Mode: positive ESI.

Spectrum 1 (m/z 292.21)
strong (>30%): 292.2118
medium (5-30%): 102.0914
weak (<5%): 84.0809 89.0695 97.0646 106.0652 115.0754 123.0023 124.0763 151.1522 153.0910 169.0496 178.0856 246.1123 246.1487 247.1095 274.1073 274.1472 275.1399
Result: By mass alone: 115.0754 C6H11O2+, 102.0914 C5H12NO+, 84.0809 C5H10N+. Possible markers: 84.0809 (lysine or pipecolate immonium). RT 2.8 min.

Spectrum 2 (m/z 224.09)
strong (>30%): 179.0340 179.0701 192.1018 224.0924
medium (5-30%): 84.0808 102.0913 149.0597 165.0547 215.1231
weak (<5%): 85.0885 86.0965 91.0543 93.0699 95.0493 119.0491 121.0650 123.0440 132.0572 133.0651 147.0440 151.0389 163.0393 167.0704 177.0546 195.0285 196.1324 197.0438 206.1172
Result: By mass alone: 102.0913 C5H12NO+, 84.0808 C5H10N+. Possible markers: 84.0808 (lysine or pipecolate immonium). RT 2.7 min.

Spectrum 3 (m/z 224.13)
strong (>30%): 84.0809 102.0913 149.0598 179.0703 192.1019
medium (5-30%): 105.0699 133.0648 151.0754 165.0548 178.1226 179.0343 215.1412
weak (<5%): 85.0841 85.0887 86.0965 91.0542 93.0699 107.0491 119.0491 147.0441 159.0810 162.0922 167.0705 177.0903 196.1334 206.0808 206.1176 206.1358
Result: By mass alone: 105.0699 C8H9+, 102.0913 C5H12NO+, 84.0809 C5H10N+. Possible markers: 84.0809 (lysine or pipecolate immonium). RT 3.1 min.

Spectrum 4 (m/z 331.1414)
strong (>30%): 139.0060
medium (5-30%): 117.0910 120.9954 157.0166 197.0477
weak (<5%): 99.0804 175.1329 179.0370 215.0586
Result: By mass alone: 117.0910 C6H13O2+. RT 3.0 min.

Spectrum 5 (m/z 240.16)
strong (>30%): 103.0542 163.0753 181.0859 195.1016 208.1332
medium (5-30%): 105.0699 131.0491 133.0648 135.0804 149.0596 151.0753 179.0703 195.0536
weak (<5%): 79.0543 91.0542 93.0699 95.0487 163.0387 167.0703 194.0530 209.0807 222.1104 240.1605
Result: By mass alone: 135.0804 C9H11O+, 105.0699 C8H9+. RT 3.0 min.

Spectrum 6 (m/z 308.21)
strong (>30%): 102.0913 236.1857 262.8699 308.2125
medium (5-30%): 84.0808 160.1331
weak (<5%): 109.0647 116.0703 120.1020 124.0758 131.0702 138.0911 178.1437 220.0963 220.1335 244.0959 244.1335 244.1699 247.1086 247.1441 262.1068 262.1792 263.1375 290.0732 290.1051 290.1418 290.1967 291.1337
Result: By mass alone: 160.1331 C8H18NO2+, 102.0913 C5H12NO+, 84.0808 C5H10N+. RT 3.0 min.

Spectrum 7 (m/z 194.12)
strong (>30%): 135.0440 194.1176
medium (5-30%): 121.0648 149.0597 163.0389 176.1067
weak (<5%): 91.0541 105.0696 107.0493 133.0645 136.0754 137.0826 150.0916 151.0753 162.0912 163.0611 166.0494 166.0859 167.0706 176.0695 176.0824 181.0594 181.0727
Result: Unassigned. RT 2.7 min.

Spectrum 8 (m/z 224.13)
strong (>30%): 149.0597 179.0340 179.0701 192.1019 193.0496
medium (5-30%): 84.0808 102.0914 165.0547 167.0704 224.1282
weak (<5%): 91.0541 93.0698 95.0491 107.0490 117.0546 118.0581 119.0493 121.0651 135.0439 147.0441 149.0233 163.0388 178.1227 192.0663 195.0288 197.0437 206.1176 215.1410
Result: By mass alone: 102.0914 C5H12NO+, 84.0808 C5H10N+. RT 2.9 min.

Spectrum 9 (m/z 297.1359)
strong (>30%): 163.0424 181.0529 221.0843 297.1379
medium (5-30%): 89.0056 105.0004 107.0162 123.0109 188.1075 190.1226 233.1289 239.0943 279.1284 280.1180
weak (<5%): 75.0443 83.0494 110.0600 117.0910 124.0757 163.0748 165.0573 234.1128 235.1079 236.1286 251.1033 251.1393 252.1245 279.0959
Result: By mass alone: 124.0757 C7H10NO+, 110.0600 C6H8NO+. RT 2.8 min.

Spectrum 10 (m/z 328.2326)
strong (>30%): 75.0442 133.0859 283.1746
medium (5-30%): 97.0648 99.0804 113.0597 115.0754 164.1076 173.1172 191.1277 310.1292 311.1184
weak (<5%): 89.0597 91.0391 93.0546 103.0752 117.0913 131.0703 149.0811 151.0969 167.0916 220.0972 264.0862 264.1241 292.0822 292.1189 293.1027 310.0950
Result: By mass alone: 115.0754 C6H11O2+, 113.0597 C6H9O2+, 99.0804 C6H11O+, 97.0648 C6H9O+, 75.0442 C3H7O2+. RT 2.8 min.

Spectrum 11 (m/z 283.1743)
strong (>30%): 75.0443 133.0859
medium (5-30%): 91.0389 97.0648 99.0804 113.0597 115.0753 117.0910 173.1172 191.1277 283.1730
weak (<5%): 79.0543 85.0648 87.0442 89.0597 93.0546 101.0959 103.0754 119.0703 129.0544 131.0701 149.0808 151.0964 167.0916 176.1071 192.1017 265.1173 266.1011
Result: By mass alone: 133.0859 C6H13O3+, 117.0910 C6H13O2+, 115.0753 C6H11O2+, 113.0597 C6H9O2+, 99.0804 C6H11O+, 97.0648 C6H9O+, 91.0389 C3H7O3+, 75.0443 C3H7O2+. Possible markers: 133.0859 (polyethylene glycol unit). RT 2.9 min.

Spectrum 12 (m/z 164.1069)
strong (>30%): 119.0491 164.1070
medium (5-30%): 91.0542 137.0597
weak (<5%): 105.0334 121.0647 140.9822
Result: By mass alone: 91.0542 C7H7+. Possible markers: 91.0542 (benzyl or tropylium). RT 2.8 min.

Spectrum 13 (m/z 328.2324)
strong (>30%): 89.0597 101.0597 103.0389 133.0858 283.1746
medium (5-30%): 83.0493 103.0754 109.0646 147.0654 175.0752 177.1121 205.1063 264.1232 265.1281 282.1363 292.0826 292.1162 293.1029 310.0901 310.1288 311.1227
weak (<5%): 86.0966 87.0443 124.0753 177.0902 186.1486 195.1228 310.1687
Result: By mass alone: 109.0646 C7H9O+, 103.0754 C5H11O2+, 103.0389 C4H7O3+, 101.0597 C5H9O2+, 89.0597 C4H9O2+, 83.0493 C5H7O+. Possible markers: 89.0597 (polyethylene glycol unit). RT 3.0 min.

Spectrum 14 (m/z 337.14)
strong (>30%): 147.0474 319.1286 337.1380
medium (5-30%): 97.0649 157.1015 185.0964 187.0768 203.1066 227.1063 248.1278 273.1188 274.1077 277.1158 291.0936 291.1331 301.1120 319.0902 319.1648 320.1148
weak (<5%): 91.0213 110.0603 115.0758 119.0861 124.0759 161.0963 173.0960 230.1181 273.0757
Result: By mass alone: 157.1015 C12H13+, 124.0759 C7H10NO+, 119.0861 C9H11+, 115.0758 C6H11O2+, 110.0603 C6H8NO+, 97.0649 C6H9O+. RT 2.8 min.

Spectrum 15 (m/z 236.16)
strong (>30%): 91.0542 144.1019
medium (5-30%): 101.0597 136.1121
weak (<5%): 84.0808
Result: By mass alone: 144.1019 C7H14NO2+, 101.0597 C5H9O2+. RT 3.0 min.

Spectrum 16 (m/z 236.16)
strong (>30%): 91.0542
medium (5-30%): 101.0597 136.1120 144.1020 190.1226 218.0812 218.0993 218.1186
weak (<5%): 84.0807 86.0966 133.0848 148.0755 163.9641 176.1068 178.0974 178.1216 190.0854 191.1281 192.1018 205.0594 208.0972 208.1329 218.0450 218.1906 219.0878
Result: By mass alone: 144.1020 C7H14NO2+, 101.0597 C5H9O2+. RT 2.8 min.

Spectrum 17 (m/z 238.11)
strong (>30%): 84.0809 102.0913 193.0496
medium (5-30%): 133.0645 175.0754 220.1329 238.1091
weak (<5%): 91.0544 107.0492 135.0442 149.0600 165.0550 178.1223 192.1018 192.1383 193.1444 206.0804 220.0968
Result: By mass alone: 102.0913 C5H12NO+, 84.0809 C5H10N+. Possible markers: 84.0809 (lysine or pipecolate immonium). RT 2.8 min.

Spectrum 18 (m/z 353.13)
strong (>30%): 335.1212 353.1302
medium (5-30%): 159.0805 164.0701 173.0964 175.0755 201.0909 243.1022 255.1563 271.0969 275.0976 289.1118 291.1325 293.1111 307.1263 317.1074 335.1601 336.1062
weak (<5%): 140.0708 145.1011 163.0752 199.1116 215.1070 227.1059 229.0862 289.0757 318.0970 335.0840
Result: Likely metal adduct ion. Confidence 0.63. RT 2.8 min.

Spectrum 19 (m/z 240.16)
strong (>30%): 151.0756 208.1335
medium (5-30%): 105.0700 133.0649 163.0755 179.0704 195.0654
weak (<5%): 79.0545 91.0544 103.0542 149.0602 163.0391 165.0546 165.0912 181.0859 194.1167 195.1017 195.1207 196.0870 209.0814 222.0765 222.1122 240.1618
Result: By mass alone: 105.0700 C8H9+. RT 3.1 min.

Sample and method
Source given for the study: environmental samples
Instrument: Q Exactive
Preparation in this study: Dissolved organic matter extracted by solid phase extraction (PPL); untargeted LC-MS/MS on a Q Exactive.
Setting: coral reef incubation experiment
Material: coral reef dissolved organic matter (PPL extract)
Extract: solid phase extraction PPL
Title: Coral reef DOM - REACTOME Hawaii 2017
MassIVE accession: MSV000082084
